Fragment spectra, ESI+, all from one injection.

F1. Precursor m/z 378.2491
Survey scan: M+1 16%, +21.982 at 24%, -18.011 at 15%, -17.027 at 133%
	pk 57.071 8 (C4H9+)
	pk 66.065 34
	pk 73.029 7 (C3H5O2+)
	pk 80.949 13
	pk 89.060 8 (C4H9O2+)
	pk 97.065 7 (C6H9O+)
	pk 102.128 9
	pk 129.019 72 (C5H5O4+)
	pk 185.081 100 (C9H13O4+ (loss of C9H23NO3))
	pk 245.139 13 (C12H21O5+ (loss of C6H15NO2))
Result: [M+NH4]+ of C18H32O7, probably Tributyl citrate, CCCCOC(=O)CC(O)(CC(=O)OCCCC)C(=O)OCCCC. Class: Carboxylic acids and derivatives. RT 28.3 min. Energy setting: 27.5.
Ranked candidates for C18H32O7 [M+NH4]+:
Tributyl citrate, CCCCOC(=O)CC(O)(CC(=O)OCCCC)C(=O)OCCCC: 0.78
tris(2-methylpropyl) 2-hydroxypropane-1,2,3-tricarboxylate, CC(C)COC(=O)CC(O)(CC(=O)OCC(C)C)C(=O)OCC(C)C: 0.05
something else: 0.17

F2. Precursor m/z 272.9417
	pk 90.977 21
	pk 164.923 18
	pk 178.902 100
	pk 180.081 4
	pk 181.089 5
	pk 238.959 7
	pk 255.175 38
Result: Reads as inorganic or metal-containing ion. The spectrum may be mixed. RT 28.3 min. Energy setting: 27.5.

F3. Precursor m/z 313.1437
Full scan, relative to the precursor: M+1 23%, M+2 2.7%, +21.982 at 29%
	pk 91.055 100 (C7H7+)
	pk 149.024 33 (C8H5O3+ (loss of C11H16O))
	pk 159.021 8
	pk 209.081 6 (C11H13O4+ (loss of C8H8))
	pk 215.083 8
Result: [M+H]+ of C19H20O4; probably Benzyl butyl phthalate, CCCCOC(=O)c1ccccc1C(=O)OCc1ccccc1 or a near isomer. Class: Benzene and substituted derivatives. RT 28.3 min. Energy setting: 27.5.
Ranked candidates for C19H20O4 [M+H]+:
Benzyl butyl phthalate, CCCCOC(=O)c1ccccc1C(=O)OCc1ccccc1: 0.83
something else: 0.17

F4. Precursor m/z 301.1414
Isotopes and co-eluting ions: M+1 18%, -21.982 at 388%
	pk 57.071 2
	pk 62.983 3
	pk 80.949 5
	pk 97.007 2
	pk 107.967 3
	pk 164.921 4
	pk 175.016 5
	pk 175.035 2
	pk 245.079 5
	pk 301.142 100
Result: Tentative composition C16H22NaO4+. RT 28.4 min. Energy setting: 27.5.

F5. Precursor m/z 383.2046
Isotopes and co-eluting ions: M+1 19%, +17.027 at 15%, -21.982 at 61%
	pk 80.949 1
	pk 82.946 2
	pk 95.086 1 (C7H11+)
	pk 97.008 3
	pk 102.128 1
	pk 123.042 2 (C5H8NaO2+)
	pk 267.121 6 (C12H20NaO5+ (loss of C6H12O2))
	pk 281.137 3 (C13H22NaO5+ (loss of C5H10O2))
	pk 327.142 13 (C14H24NaO7+ (loss of C4H8))
	pk 383.205 100 (C18H32NaO7+ (precursor))
Result: [M+Na]+ of C18H32O7, probably Tributyl citrate, CCCCOC(=O)CC(O)(CC(=O)OCCCC)C(=O)OCCCC. Class: Carboxylic acids and derivatives. RT 28.4 min. Energy setting: 27.5.
Ranked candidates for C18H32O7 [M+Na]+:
Tributyl citrate, CCCCOC(=O)CC(O)(CC(=O)OCCCC)C(=O)OCCCC: 0.85
tris(2-methylpropyl) 2-hydroxypropane-1,2,3-tricarboxylate, CC(C)COC(=O)CC(O)(CC(=O)OCC(C)C)C(=O)OCC(C)C: 0.05
something else: 0.10

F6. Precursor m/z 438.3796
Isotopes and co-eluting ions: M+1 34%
	pk 80.949 12
	pk 89.060 99
	pk 90.977 6
	pk 107.071 10 (C4H11O3+)
	pk 107.967 8
	pk 133.086 100
	pk 149.117 13 (C7H17O3+)
	pk 177.112 17
	pk 195.123 9 (C8H19O5+)
	pk 239.149 58 (C10H23O6+ (loss of C13H29N))
Result: Likely formula C23H48O6 ([M+NH4]+, ion C23H52NO6+). Class: Organooxygen compounds. RT 28.4 min. Energy setting: 27.5.
Ranked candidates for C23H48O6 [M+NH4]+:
2-[2-[2-[2-(2-tridecoxyethoxy)ethoxy]ethoxy]ethoxy]ethanol, CCCCCCCCCCCCCOCCOCCOCCOCCOCCO: 0.13
CCCCCCCCCCCC(C)OCCOCCOCCOCCOCCO (in silico): 0.08
CCCCCCCC(CCCCC)OCCOCCOCCOCCOCCO: 0.03
something else: 0.76

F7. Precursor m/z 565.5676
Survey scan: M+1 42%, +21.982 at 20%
	pk 66.041 18
	pk 97.007 7
	pk 218.920 5
	pk 281.296 28 (C18H37N2+)
	pk 282.280 100 (C18H36NO+)
	pk 299.306 28 (C18H39N2O+)
	pk 309.327 26 (C20H41N2+)
	pk 310.311 92 (C20H40NO+)
	pk 327.337 26 (C20H43N2O+)
Result: [M+H]+ of C36H72N2O2; probably N-[2-(hexadecanoylamino)ethyl]octadecanamide, CCCCCCCCCCCCCCCCCC(=O)NCCNC(=O)CCCCCCCCCCCCCCC or a near isomer. RT 28.4 min. Energy setting: 27.5.
Ranked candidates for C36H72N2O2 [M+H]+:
N-[2-(hexadecanoylamino)ethyl]octadecanamide, CCCCCCCCCCCCCCCCCC(=O)NCCNC(=O)CCCCCCCCCCCCCCC: 0.72
something else: 0.28

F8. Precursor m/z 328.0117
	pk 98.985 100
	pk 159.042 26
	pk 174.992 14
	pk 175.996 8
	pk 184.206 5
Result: Tentative composition C9H19Cl3O4P+. The selected precursor is its M+1 isotope peak. The spectrum may be mixed. RT 28.4 min. Energy setting: 27.5.

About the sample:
Species: Homo sapiens
Mass spectrometer: Thermo Q Exactive Orbitrap
Study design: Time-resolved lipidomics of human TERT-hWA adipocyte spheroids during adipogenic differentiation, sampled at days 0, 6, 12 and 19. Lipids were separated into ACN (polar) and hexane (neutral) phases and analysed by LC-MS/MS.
Time: day 0
Method: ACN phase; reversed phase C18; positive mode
Strain: TERT-hWA
Treatment: adipogenic differentiation cocktail
Material: Adipocyte spheroids
Extract: ACN phase
Project: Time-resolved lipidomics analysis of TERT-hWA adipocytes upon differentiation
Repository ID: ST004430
